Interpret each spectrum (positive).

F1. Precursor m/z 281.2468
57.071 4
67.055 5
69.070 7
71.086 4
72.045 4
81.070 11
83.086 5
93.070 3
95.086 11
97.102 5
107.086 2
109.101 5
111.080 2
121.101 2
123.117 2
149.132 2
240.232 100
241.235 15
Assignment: Small ions: 109.101 C8H13+, 95.086 C7H11+. RT 3238 s.

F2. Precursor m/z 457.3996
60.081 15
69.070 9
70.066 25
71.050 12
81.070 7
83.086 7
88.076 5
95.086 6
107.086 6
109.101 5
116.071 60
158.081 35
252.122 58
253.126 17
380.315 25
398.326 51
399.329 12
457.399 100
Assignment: Small ions: 158.081 C7H12NO3+, 116.071 C5H10NO2+, 109.101 C8H13+, 107.086 C8H11+, 95.086 C7H11+, 88.076 C4H10NO+, 81.070 C6H9+. RT 3241 s.

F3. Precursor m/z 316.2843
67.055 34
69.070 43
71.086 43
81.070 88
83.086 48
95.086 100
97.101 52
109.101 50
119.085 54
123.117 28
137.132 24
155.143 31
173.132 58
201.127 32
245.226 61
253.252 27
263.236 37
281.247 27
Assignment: Small ions: 155.143 C10H19O+, 109.101 C8H13+, 97.101 C7H13+, 95.086 C7H11+. RT 3243 s.

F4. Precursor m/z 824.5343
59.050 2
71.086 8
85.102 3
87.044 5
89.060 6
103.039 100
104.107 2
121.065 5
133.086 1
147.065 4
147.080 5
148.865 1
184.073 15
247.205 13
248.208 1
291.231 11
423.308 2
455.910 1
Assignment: Small ions: 121.065 C8H9O+, 103.039 C4H7O3+. RT 3248 s.

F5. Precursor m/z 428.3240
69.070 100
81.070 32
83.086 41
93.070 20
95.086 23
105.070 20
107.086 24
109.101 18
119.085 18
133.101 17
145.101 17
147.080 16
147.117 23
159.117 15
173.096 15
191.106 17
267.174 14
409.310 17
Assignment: Small ions: 159.117 C12H15+, 147.117 C11H15+, 145.101 C11H13+, 133.101 C10H13+, 119.085 C9H11+, 109.101 C8H13+, 107.086 C8H11+, 105.070 C8H9+, 95.086 C7H11+, 93.070 C7H9+. RT 3258 s.

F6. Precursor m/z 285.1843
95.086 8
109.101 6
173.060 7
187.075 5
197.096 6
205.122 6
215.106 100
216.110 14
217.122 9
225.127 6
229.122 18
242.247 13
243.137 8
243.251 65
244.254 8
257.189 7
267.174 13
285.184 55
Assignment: Small ions: 109.101 C8H13+, 95.086 C7H11+. RT 3276 s.

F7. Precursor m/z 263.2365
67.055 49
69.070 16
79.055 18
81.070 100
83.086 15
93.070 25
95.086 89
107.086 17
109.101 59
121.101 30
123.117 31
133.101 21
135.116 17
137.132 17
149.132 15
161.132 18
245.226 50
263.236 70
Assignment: Small ions: 161.132 C12H17+, 149.132 C11H17+, 137.132 C10H17+, 135.116 C10H15+, 133.101 C10H13+, 123.117 C9H15+, 109.101 C8H13+, 107.086 C8H11+, 95.086 C7H11+, 93.070 C7H9+. RT 3284 s.

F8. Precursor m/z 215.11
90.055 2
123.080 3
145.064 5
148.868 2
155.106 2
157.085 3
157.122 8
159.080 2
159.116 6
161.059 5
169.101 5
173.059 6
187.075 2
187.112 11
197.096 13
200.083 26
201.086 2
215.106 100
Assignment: Small ions: 157.122 C9H17O2+, 155.106 C9H15O2+, 123.080 C8H11O+, 90.055 C3H8NO2+. RT 3294 s.

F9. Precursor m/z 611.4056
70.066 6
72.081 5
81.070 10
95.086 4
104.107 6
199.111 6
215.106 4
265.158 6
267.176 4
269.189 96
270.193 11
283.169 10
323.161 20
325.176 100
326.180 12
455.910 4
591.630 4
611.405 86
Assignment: Small ions: 104.107 C5H14NO+. RT 3302 s.

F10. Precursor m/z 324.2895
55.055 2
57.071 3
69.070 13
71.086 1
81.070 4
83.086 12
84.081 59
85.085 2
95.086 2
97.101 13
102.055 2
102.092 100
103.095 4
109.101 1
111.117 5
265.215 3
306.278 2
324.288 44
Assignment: Small ions: 102.092 C5H12NO+, 97.101 C7H13+. RT 3304 s.

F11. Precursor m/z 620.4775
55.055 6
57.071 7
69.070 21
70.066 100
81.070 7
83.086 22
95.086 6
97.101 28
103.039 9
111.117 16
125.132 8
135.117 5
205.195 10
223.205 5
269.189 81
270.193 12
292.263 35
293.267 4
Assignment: Small ions: 125.132 C9H17+, 111.117 C8H15+, 103.039 C4H7O3+, 97.101 C7H13+, 95.086 C7H11+. RT 3333 s.

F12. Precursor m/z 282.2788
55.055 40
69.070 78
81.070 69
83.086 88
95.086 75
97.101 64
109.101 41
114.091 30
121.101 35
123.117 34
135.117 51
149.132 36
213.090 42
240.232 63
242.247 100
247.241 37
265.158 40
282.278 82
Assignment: Small ions: 123.117 C9H15+, 114.091 C6H12NO+, 109.101 C8H13+, 97.101 C7H13+, 95.086 C7H11+. RT 3333 s.

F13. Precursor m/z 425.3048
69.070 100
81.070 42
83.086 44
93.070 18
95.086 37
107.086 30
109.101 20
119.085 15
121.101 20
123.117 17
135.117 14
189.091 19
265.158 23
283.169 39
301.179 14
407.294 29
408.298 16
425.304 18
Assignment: Small ions: 135.117 C10H15+, 123.117 C9H15+, 119.085 C9H11+, 109.101 C8H13+, 107.086 C8H11+, 95.086 C7H11+, 93.070 C7H9+. RT 3336 s.

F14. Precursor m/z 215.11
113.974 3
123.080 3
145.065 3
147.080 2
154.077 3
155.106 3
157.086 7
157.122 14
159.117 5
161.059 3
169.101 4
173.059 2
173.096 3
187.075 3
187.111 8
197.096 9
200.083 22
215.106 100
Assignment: Small ions: 157.122 C9H17O2+, 123.080 C8H11O+. RT 3340 s.

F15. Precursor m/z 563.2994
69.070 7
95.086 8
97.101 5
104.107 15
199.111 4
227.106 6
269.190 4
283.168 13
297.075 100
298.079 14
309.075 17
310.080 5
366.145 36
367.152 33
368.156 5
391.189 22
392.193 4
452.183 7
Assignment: Small ions: 104.107 C5H14NO+, 95.086 C7H11+. Possible markers: 104.107 (choline). RT 3340 s.

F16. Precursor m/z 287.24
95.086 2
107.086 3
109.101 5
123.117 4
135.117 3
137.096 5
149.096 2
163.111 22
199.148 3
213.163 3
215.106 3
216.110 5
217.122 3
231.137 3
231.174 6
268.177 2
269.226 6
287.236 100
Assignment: Unknown. RT 3352 s.

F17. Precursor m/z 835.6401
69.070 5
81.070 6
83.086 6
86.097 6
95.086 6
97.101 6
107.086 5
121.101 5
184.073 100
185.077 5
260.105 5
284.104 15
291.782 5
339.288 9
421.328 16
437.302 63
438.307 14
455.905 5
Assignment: Small ions: 97.101 C7H13+, 95.086 C7H11+. RT 3365 s.

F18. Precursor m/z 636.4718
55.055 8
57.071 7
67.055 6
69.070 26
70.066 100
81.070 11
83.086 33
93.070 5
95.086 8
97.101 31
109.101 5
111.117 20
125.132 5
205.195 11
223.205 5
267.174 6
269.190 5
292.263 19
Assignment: Small ions: 125.132 C9H17+, 111.117 C8H15+, 109.101 C8H13+, 97.101 C7H13+, 95.086 C7H11+, 93.070 C7H9+. RT 3370 s.

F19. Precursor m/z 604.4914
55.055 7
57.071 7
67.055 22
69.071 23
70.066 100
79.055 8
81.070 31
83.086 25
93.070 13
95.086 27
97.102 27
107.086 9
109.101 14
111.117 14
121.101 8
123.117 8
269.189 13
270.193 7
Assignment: Small ions: 123.117 C9H15+, 111.117 C8H15+, 109.101 C8H13+, 107.086 C8H11+, 93.070 C7H9+. RT 3370 s.

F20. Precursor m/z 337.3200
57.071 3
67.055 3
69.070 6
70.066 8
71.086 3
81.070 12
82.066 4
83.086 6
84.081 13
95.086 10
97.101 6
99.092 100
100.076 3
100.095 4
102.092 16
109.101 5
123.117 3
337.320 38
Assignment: Small ions: 102.092 C5H12NO+, 99.092 C5H11N2+, 97.101 C7H13+, 95.086 C7H11+. RT 3373 s.

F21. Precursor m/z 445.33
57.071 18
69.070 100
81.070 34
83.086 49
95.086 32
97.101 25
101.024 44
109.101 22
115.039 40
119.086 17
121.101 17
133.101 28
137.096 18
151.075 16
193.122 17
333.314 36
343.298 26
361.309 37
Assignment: Small ions: 137.096 C9H13O+, 133.101 C10H13+, 119.086 C9H11+, 115.039 C5H7O3+, 109.101 C8H13+, 101.024 C4H5O3+, 97.101 C7H13+, 95.086 C7H11+. RT 3375 s.

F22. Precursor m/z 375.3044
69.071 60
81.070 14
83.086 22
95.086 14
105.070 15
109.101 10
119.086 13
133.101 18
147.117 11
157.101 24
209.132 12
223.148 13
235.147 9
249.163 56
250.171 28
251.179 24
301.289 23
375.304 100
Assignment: Small ions: 157.101 C12H13+, 147.117 C11H15+, 133.101 C10H13+, 119.086 C9H11+, 109.101 C8H13+, 105.070 C8H9+. RT 3384 s.

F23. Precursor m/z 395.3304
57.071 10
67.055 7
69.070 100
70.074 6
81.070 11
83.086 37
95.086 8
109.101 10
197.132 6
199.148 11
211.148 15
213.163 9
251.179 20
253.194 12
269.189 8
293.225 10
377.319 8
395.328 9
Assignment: Small ions: 109.101 C8H13+, 95.086 C7H11+. RT 3390 s.

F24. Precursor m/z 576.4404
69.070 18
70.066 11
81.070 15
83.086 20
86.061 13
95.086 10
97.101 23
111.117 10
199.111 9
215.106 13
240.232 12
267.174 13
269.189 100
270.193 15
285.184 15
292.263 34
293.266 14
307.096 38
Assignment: Small ions: 111.117 C8H15+, 97.101 C7H13+, 95.086 C7H11+. RT 3392 s.

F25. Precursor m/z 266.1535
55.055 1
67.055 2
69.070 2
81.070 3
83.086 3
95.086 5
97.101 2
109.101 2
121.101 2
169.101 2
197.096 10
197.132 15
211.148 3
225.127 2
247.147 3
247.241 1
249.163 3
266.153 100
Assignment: Small ions: 169.101 C13H13+, 109.101 C8H13+, 97.101 C7H13+, 95.086 C7H11+. RT 3395 s.

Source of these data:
Organism or sample type: Aspergillus wentii
Acquired on: Q Exactive
Study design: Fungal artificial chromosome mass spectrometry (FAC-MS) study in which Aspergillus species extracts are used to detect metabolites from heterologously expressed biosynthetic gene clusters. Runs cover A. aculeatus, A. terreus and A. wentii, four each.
Study: FAC-MS A terreus
